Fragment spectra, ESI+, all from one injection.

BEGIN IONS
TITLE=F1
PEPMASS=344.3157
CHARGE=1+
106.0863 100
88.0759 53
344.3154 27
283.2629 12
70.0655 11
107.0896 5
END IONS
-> Likely N,N-bis(2-hydroxyethyl)hexadecanamide, CCCCCCCCCCCCCCCC(=O)N(CCO)CCO or a close isomer (C20H41NO3, [M+H]+). Estimated probability 0.78. RT = 2198 s.
Fragment ions: 70.0655 = C4H8N+; 88.0759 = C4H10NO+; 106.0863 = C4H12NO2+; 283.2629 = C18H35O2+ loss of C2H7NO; 344.3154 = precursor
Candidates for C20H41NO3 [M+H]+, with the chance of each: N,N-bis(2-hydroxyethyl)hexadecanamide, CCCCCCCCCCCCCCCC(=O)N(CCO)CCO (78%); other (22%)

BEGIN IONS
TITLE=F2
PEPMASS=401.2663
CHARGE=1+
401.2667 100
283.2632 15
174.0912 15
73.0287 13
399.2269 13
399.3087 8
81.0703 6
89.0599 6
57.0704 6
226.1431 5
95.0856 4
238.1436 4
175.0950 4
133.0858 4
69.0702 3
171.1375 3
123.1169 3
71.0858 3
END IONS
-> Likely 3,6,9,12-Tetraoxatetracosan-1-ol, CCCCCCCCCCCCOCCOCCOCCOCCO or a close isomer (C20H42O5, [M+K]+). Another ion of the same compound would help confirm this. Estimated probability 0.77. RT = 2198 s.
Fragment ions: 57.0704 = C4H9+; 69.0702 = C5H9+; 71.0858 = C5H11+; 73.0287 = C3H5O2+; 81.0703 = C6H9+; 95.0856 = C7H11+; 123.1169 = C9H15+; 171.1375 = C10H19O2+; 283.2632 = C18H35O2+; 401.2667 = precursor

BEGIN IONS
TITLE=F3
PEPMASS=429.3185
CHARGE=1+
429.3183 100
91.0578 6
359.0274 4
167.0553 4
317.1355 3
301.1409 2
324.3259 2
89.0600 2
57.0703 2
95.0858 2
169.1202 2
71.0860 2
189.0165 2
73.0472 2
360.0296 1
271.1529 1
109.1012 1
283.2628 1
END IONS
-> Composition C22H46NaO6+; not identified further. Another ion of the same compound would help confirm this. RT = 2198 s

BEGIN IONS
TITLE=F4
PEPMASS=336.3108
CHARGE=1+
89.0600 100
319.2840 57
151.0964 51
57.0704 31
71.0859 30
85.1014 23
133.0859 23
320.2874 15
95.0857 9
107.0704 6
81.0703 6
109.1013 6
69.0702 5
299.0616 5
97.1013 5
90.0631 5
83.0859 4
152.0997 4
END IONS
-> [M+NH4]+ of C18H38O4; a weak lead is Triethylene Glycol Monododecyl Ether, CCCCCCCCCCCCOCCOCCOCCO or something close to it. Estimated probability 0.52. RT = 2200 s.
Fragment ions: 57.0704 = C4H9+; 69.0702 = C5H9+; 71.0859 = C5H11+; 81.0703 = C6H9+; 85.1014 = C6H13+; 95.0857 = C7H11+; 97.1013 = C7H13+; 107.0704 = C4H11O3+; 109.1013 = C8H13+; 151.0964 = C6H15O4+; 319.2840 = C18H39O4+ loss of NH3
Candidates for C18H38O4 [M+NH4]+, with the chance of each: Triethylene Glycol Monododecyl Ether, CCCCCCCCCCCCOCCOCCOCCO (52%); 2-[2-[2-(10-methylundecoxy)ethoxy]ethoxy]ethanol, CC(C)CCCCCCCCCOCCOCCOCCO (3%); other (45%)

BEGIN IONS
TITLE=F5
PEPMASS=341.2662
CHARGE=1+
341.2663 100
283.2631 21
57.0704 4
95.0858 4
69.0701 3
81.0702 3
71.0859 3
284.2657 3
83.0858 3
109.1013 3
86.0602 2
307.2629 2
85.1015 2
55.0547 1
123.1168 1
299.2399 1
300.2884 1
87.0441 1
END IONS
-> Likely Triethylene Glycol Monododecyl Ether, CCCCCCCCCCCCOCCOCCOCCO or a close isomer (C18H38O4, [M+Na]+). Another ion of the same compound would help confirm this. Estimated probability 0.73. RT = 2200 s.
Fragment ions: 55.0547 = C4H7+; 57.0704 = C4H9+; 69.0701 = C5H9+; 71.0859 = C5H11+; 81.0702 = C6H9+; 83.0858 = C6H11+; 85.1015 = C6H13+; 87.0441 = C4H7O2+; 95.0858 = C7H11+; 109.1013 = C8H13+; 123.1168 = C9H15+; 283.2631 = C18H35O2+ loss of H3NaO2; 341.2663 = precursor

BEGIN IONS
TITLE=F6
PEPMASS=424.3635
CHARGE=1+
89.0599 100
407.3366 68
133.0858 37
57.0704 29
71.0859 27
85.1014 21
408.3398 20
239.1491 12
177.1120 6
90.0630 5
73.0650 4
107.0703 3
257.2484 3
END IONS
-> Likely Laureth-5, CCCCCCCCCCCCOCCOCCOCCOCCOCCO or a close isomer (C22H46O6, [M+NH4]+). Estimated probability 0.85. RT = 2201 s.
Fragment ions: 57.0704 = C4H9+; 71.0859 = C5H11+; 73.0650 = C4H9O+; 85.1014 = C6H13+; 239.1491 = C10H23O6+; 407.3366 = C22H47O6+ loss of NH3
Candidates for C22H46O6 [M+NH4]+, with the chance of each: Laureth-5, CCCCCCCCCCCCOCCOCCOCCOCCOCCO (44%); other (56%)

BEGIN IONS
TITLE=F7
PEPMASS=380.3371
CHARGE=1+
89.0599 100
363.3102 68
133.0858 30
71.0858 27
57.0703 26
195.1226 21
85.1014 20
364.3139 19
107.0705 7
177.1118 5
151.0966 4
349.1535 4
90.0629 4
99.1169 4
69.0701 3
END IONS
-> [M+NH4]+ of C20H42O5; a weak lead is 3,6,9,12-Tetraoxatetracosan-1-ol, CCCCCCCCCCCCOCCOCCOCCOCCO or something close to it. Estimated probability 0.50. RT = 2201 s.
Fragment ions: 57.0703 = C4H9+; 71.0858 = C5H11+; 85.1014 = C6H13+; 99.1169 = C7H15+; 107.0705 = C4H11O3+; 151.0966 = C6H15O4+; 195.1226 = C8H19O5+; 363.3102 = C20H43O5+ loss of NH3
Candidates for C20H42O5 [M+NH4]+, with the chance of each: 3,6,9,12-Tetraoxatetracosan-1-ol, CCCCCCCCCCCCOCCOCCOCCOCCO (50%); 2-[2-[2-[2-(9-methylundecoxy)ethoxy]ethoxy]ethoxy]ethanol, CCC(C)CCCCCCCCOCCOCCOCCOCCO (3%); 2-[2-[2-[2-(10-methylundecoxy)ethoxy]ethoxy]ethoxy]ethanol, CC(C)CCCCCCCCCOCCOCCOCCOCCO (3%); other (44%)

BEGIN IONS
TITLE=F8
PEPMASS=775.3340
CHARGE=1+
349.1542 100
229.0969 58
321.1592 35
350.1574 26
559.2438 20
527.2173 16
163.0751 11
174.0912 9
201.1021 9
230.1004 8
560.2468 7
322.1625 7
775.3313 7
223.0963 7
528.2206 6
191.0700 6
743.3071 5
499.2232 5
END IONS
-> Ion formula probably C44H47N4O9+. Estimated probability 0.81. RT = 2201 s.
Fragment ions: 163.0751 = C10H11O2+; 174.0912 = C11H12NO+; 191.0700 = C11H11O3+; 201.1021 = C12H13N2O+; 223.0963 = C12H15O4+; 229.0969 = C13H13N2O2+; 321.1592 = C20H21N2O2+; 349.1542 = C21H21N2O3+; 499.2232 = C30H31N2O5+; 527.2173 = C31H31N2O6+; 559.2438 = C32H35N2O7+; 743.3071 = C43H43N4O8+ loss of CH4O; 775.3313 = precursor
Candidates for C44H46N4O9 [M+H]+, with the chance of each: COC(=O)C1Cc2c([nH]c3ccccc23)C2CCC3(OCCOC(=O)C4(O)Cc5c([nH]c6ccccc56)C5CCC6(OC)C=CC(=O)CC6N54)C=CC(=O)CC3N12 (13%); other (87%)

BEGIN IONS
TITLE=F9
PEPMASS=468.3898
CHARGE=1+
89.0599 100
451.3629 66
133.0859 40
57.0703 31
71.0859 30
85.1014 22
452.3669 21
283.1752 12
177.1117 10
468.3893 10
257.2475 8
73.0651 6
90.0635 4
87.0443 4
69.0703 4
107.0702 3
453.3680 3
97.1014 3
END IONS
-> [M+NH4]+ of C24H50O7; a weak lead is Hexaethylene glycol monododecyl ether, CCCCCCCCCCCCOCCOCCOCCOCCOCCOCCO or something close to it. Estimated probability 0.53. RT = 2202 s.
Fragment ions: 57.0703 = C4H9+; 69.0703 = C5H9+; 71.0859 = C5H11+; 73.0651 = C4H9O+; 85.1014 = C6H13+; 87.0443 = C4H7O2+; 257.2475 = C16H33O2+; 283.1752 = C12H27O7+; 451.3629 = C24H51O7+ loss of NH3; 468.3893 = precursor
Candidates for C24H50O7 [M+NH4]+, with the chance of each: Hexaethylene glycol monododecyl ether, CCCCCCCCCCCCOCCOCCOCCOCCOCCOCCO (34%); other (66%)

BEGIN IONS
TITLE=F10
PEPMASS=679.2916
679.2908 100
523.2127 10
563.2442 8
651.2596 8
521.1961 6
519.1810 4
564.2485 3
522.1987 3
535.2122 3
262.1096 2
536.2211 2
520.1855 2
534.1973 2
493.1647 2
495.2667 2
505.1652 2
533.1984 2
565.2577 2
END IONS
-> Losses from the precursor: C2H4 to 651.2596. Ranked ion formulas (unconfirmed): C29H47N2O16+ (92% of fragment height). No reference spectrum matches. RT = 2202 s

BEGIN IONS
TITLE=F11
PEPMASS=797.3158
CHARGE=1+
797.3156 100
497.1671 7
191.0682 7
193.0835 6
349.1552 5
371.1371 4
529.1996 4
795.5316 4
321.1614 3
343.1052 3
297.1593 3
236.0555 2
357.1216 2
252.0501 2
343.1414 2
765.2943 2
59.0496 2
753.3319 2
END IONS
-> Ion formula probably C44H46N4NaO9+. Another ion of the same compound would help confirm this. Estimated probability 0.80. RT = 2202 s.
Fragment ions: 59.0496 = C3H7O+; 191.0682 = C9H12NaO3+; 193.0835 = C9H14NaO3+; 236.0555 = C11H10NO5+; 252.0501 = C11H10NO6+; 765.2943 = C43H42N4NaO8+ loss of CH4O; 797.3156 = precursor

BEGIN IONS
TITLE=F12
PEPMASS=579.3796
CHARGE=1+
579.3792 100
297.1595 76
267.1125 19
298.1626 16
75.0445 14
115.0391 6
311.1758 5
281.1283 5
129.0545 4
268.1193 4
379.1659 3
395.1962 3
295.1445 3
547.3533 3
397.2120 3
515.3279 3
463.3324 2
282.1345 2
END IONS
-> Small ions: 115.0391 C5H7O3+, 75.0445 C3H7O2+. Ranked ion formulas (unconfirmed): C35H51N2O5+ (92% of fragment height). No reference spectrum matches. RT = 2203 s

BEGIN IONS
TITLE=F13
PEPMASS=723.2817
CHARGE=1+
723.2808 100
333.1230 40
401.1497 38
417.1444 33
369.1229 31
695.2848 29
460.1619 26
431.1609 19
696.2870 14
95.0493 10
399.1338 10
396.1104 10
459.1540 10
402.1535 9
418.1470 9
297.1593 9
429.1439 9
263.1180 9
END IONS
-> Losses from the precursor: CO to 695.2848. No confident formula. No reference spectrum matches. RT = 2204 s

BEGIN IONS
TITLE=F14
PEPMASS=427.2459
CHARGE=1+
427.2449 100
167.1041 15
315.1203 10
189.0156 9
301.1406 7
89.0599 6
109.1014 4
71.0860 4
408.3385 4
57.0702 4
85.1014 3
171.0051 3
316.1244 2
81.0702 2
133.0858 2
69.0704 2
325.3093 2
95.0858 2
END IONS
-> Ion formula probably C24H36NaO5+. A better scan would help confirm this. Estimated probability 0.68. RT = 2204 s.
Fragment ions: 57.0702 = C4H9+; 69.0704 = C5H9+; 71.0860 = C5H11+; 81.0702 = C6H9+; 85.1014 = C6H13+; 95.0858 = C7H11+; 109.1014 = C8H13+; 167.1041 = C8H16NaO2+; 189.0156 = C8H6NaO4+; 301.1406 = C16H22NaO4+; 315.1203 = C16H20NaO5+; 427.2449 = precursor
Candidates for C24H36O5 [M+Na]+, with the chance of each: 2-O-octanoyl 1-O-octyl benzene-1,2-dicarboxylate, CCCCCCCCOC(=O)c1ccccc1C(=O)OC(=O)CCCCCCC (24%); other (76%)

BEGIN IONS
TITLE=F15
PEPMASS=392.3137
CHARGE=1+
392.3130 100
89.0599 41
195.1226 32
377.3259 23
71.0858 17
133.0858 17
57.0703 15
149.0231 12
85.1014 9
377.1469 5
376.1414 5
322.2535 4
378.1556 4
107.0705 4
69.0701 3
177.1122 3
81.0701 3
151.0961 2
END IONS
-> Probably FA 18:1 amide of diethanolamine, C22H43NO3, as [M+Na]+. Another ion of the same compound would help confirm this. Estimated probability 0.85. RT = 2206 s.
Fragment ions: 57.0703 = C4H9+; 69.0701 = C5H9+; 71.0858 = C5H11+; 81.0701 = C6H9+; 85.1014 = C6H13+; 107.0705 = C4H11O3+; 392.3130 = precursor

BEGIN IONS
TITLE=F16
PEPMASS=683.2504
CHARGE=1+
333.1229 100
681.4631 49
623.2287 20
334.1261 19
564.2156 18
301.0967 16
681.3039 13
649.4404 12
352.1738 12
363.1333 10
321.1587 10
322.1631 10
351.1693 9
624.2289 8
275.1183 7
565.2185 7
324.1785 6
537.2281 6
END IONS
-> Losses from the precursor: C2H4O2 to 623.2287. No confident formula. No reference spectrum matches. RT = 2207 s

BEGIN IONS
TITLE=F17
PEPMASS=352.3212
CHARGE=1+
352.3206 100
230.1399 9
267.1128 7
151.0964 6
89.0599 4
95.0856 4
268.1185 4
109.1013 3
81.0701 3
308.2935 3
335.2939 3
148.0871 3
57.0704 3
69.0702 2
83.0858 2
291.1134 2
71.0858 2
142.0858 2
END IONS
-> Composition C22H42NO2+; not identified further. Another ion of the same compound would help confirm this. Estimated probability 0.97. RT = 2207 s.
Fragment ions: 57.0704 = C4H9+; 69.0702 = C5H9+; 71.0858 = C5H11+; 81.0701 = C6H9+; 83.0858 = C6H11+; 95.0856 = C7H11+; 109.1013 = C8H13+; 142.0858 = C7H12NO2+; 308.2935 = C20H38NO+ loss of C2H4O; 335.2939 = C22H39O2+ loss of NH3; 352.3206 = precursor

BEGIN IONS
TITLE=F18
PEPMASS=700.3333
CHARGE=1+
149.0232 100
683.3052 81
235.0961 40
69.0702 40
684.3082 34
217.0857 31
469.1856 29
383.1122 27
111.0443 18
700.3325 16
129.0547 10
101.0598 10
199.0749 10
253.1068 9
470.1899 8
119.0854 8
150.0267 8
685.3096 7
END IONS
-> Likely formula C37H46O12 ([M+NH4]+, ion C37H50NO12+). Estimated probability 0.86. RT = 2208 s.
Fragment ions: 69.0702 = C5H9+; 101.0598 = C5H9O2+; 111.0443 = C6H7O2+; 119.0854 = C9H11+; 129.0547 = C6H9O3+; 149.0232 = C8H5O3+; 199.0749 = C13H11O2+; 217.0857 = C13H13O3+; 235.0961 = C13H15O4+; 253.1068 = C13H17O5+; 383.1122 = C21H19O7+; 469.1856 = C26H29O8+; 683.3052 = C37H47O12+ loss of NH3; 700.3325 = precursor

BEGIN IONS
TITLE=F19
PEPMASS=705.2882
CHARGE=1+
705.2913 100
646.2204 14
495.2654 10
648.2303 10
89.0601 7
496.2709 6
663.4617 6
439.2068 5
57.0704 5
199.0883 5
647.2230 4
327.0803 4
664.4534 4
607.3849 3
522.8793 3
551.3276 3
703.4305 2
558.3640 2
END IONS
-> Ion formula probably C37H46NaO12+. Another ion of the same compound would help confirm this. RT = 2208 s

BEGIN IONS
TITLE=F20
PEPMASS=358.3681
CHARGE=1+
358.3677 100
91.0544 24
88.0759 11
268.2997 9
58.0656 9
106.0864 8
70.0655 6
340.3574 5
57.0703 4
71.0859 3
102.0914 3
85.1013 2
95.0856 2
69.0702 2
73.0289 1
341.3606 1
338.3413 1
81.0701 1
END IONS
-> Composition C22H48NO2+; not identified further. Estimated probability 1.00. RT = 2209 s.
Fragment ions: 57.0703 = C4H9+; 58.0656 = C3H8N+; 69.0702 = C5H9+; 70.0655 = C4H8N+; 71.0859 = C5H11+; 73.0289 = C3H5O2+; 81.0701 = C6H9+; 85.1013 = C6H13+; 88.0759 = C4H10NO+; 95.0856 = C7H11+; 102.0914 = C5H12NO+; 106.0864 = C4H12NO2+; 268.2997 = C18H38N+ loss of C4H10O2; 340.3574 = C22H46NO+ loss of H2O; 358.3677 = precursor

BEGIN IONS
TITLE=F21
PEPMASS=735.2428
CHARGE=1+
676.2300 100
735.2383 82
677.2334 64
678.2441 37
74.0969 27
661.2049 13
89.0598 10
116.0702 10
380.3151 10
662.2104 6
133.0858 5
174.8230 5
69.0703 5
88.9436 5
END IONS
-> Small ions: 116.0702 C5H10NO2+, 89.0598 C4H9O2+, 74.0969 C4H12N+. No confident formula. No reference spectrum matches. RT = 2210 s

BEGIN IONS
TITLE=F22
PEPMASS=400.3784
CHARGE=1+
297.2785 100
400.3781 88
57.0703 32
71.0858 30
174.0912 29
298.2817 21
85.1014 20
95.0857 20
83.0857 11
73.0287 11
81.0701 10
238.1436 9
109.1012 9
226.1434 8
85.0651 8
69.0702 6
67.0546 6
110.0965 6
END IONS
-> Likely formula C24H50NO3 ([M]+, ion C24H50NO3+). Estimated probability 0.86. RT = 2211 s.
Fragment ions: 57.0703 = C4H9+; 67.0546 = C5H7+; 69.0702 = C5H9+; 71.0858 = C5H11+; 73.0287 = C3H5O2+; 81.0701 = C6H9+; 83.0857 = C6H11+; 85.0651 = C5H9O+; 85.1014 = C6H13+; 95.0857 = C7H11+; 109.1012 = C8H13+; 110.0965 = C7H12N+; 297.2785 = C19H37O2+; 400.3781 = precursor

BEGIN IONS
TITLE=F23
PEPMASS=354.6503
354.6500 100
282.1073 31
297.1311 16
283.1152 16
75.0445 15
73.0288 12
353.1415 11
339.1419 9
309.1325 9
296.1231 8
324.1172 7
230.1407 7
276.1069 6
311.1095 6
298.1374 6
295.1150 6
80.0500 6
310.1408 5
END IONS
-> Small ions: 80.0500 C5H6N+, 75.0445 C3H7O2+, 73.0288 C3H5O2+. No confident formula. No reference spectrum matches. RT = 2211 s

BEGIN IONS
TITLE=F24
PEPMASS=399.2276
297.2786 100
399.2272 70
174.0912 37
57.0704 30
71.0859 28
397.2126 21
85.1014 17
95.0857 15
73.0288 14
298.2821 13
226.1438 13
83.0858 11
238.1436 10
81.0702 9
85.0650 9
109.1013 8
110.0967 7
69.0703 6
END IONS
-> Composition C23H31N2O4+; not identified further. Estimated probability 1.00. RT = 2212 s.
Fragment ions: 57.0704 = C4H9+; 69.0703 = C5H9+; 71.0859 = C5H11+; 73.0288 = C3H5O2+; 81.0702 = C6H9+; 83.0858 = C6H11+; 85.0650 = C5H9O+; 85.1014 = C6H13+; 95.0857 = C7H11+; 109.1013 = C8H13+; 110.0967 = C7H12N+; 174.0912 = C11H12NO+; 226.1438 = C12H20NO3+; 238.1436 = C13H20NO3+; 399.2272 = precursor

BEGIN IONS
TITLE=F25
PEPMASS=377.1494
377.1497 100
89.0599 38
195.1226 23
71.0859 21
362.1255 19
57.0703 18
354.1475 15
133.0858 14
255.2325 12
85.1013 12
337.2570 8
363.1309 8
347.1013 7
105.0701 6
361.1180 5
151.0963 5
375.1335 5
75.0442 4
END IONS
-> Small ions: 105.0701 C8H9+, 89.0599 C4H9O2+, 85.1013 C6H13+, 75.0442 C3H7O2+, 71.0859 C5H11+, 57.0703 C4H9+. Often a marker: 89.0599 (polyethylene glycol unit); isomers are possible. No confident formula. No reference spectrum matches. RT = 2213 s

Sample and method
Species: Mitragyna speciosa
MS platform: Q Exactive Plus
Material: leaf
Method: positive mode, Q Exactive Plus
Strain: red vein
Project: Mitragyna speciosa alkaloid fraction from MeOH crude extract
